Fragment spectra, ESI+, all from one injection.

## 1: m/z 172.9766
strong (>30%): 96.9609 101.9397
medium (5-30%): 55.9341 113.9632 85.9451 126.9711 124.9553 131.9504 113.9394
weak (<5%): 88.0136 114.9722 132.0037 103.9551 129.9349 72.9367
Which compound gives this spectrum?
Reads as inorganic or metal-containing ion. Elutes at 0.4 min.

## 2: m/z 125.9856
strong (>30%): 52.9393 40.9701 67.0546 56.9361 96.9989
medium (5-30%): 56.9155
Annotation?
Reads as inorganic or metal-containing ion. Elutes at 0.4 min.

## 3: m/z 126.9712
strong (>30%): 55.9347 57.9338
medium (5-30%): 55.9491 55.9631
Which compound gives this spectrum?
Best ion formula, uncertain: C3H5Cl2O+. A better scan would help confirm this. Some main peaks are unassigned, so the spectrum may be mixed. Elutes at 0.4 min.

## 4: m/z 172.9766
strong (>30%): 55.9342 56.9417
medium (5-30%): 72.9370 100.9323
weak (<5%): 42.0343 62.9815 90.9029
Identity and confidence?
Reads as inorganic or metal-containing ion. Elutes at 0.4 min.

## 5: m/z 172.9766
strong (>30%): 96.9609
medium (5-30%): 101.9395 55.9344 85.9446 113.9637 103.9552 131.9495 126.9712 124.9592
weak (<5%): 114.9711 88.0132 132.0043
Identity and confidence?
Reads as inorganic or metal-containing ion. Elutes at 0.4 min.

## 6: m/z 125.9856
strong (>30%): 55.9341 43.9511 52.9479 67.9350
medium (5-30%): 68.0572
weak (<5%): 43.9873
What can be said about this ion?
Reads as inorganic or metal-containing ion. Elutes at 0.3 min.

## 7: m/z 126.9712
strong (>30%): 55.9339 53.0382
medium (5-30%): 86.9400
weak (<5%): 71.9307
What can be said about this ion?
Best ion formula, uncertain: C3H5Cl2O+. A better scan would help confirm this. Some main peaks are unassigned, so the spectrum may be mixed. Elutes at 0.3 min.

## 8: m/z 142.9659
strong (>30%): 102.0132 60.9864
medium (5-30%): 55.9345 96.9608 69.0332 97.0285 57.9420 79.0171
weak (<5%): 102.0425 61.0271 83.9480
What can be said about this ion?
Best ion formula, uncertain: C3H5Cl2O2+. Some main peaks are unassigned, so the spectrum may be mixed. Elutes at 0.3 min.

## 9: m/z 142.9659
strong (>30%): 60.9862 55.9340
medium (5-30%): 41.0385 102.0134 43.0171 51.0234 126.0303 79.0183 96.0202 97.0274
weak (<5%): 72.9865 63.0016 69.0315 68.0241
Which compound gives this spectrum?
Best ion formula, uncertain: C3H5Cl2O2+. Some main peaks are unassigned, so the spectrum may be mixed. Elutes at 0.4 min.

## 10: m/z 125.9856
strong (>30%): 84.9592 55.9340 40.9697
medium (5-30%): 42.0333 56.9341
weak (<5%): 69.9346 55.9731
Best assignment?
Reads as inorganic or metal-containing ion. Elutes at 0.4 min.

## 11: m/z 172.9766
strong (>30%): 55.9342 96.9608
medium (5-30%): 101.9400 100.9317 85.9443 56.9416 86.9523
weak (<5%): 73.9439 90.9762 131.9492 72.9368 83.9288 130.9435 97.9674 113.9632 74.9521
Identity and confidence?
Reads as inorganic or metal-containing ion. Elutes at 0.3 min.

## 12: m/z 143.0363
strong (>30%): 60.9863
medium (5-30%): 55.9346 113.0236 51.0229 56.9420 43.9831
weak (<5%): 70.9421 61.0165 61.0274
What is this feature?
By mass alone: 51.0229 C4H3+. Elutes at 0.4 min.

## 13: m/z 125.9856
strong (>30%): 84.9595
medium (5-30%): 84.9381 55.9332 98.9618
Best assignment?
Reads as inorganic or metal-containing ion. Elutes at 0.4 min.

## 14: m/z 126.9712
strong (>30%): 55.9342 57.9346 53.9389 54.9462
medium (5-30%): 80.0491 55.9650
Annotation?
Best ion formula, uncertain: C3H5Cl2O+. A better scan would help confirm this. Some main peaks are unassigned, so the spectrum may be mixed. Elutes at 0.3 min.

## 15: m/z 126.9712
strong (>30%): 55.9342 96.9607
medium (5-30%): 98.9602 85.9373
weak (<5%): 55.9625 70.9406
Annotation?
Reads as inorganic or metal-containing ion. Elutes at 0.4 min.

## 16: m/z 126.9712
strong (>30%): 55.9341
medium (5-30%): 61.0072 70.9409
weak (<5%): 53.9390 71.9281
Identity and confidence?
Reads as inorganic or metal-containing ion. Elutes at 0.3 min.

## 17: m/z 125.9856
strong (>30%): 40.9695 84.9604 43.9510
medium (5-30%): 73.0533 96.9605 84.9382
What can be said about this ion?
Reads as inorganic or metal-containing ion. A better scan would help confirm this. Elutes at 0.3 min.

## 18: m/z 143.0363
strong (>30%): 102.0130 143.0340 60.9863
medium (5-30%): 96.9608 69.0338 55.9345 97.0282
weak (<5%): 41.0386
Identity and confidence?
No annotation. Elutes at 0.4 min.

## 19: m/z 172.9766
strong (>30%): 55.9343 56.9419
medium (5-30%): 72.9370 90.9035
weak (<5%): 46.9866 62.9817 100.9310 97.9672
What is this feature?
Reads as inorganic or metal-containing ion. Elutes at 0.3 min.

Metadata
Source: Aspergillus section Flavi
Acquired on: Agilent Quadrupole Time-of-Flight LC/MS
Medium: Czapek yeast agar (CYA)
Time: 7 days
Material: agar culture plugs
Extract: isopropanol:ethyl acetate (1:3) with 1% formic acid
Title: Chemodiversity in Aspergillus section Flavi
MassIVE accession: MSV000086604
